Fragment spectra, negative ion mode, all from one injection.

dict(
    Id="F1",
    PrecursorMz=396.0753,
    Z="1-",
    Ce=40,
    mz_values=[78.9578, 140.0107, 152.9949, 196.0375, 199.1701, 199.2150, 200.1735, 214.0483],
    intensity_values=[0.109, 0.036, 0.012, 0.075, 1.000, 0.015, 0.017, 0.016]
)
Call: Ion formula probably C17H18NO8S-. Much of the strong signal is not assigned to this ion. The spectrum may be mixed. Retention 7.6 min.

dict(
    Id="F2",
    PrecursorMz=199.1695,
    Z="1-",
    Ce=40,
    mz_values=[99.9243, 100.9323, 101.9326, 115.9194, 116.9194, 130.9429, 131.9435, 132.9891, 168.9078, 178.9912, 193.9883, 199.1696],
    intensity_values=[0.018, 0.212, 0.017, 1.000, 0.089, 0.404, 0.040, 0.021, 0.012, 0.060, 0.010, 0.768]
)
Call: Ion formula probably C12H23O2-. Possibly formed in the source. Much of the strong signal is not assigned to this ion. Retention 7.4 min.

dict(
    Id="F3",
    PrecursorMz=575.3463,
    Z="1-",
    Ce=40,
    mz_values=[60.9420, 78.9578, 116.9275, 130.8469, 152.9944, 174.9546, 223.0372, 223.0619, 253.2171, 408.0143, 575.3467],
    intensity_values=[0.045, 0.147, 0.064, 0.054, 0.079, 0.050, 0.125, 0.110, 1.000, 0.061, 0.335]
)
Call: Formula candidates: C28H52N2O8P- (score 0.12, explains 73%). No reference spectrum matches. Retention 7.5 min.

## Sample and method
Organism or sample type: Edwardsiella tarda
Acquired on: Agilent 6470A
Preparation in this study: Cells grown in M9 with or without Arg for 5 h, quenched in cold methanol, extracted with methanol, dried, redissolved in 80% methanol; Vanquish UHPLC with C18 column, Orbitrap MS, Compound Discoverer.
Strain: ATCC 15947
Material: Bacterial cells
Medium: M9 minimal medium
Treatment: control (no arginine)
Time: 5 h
Dataset: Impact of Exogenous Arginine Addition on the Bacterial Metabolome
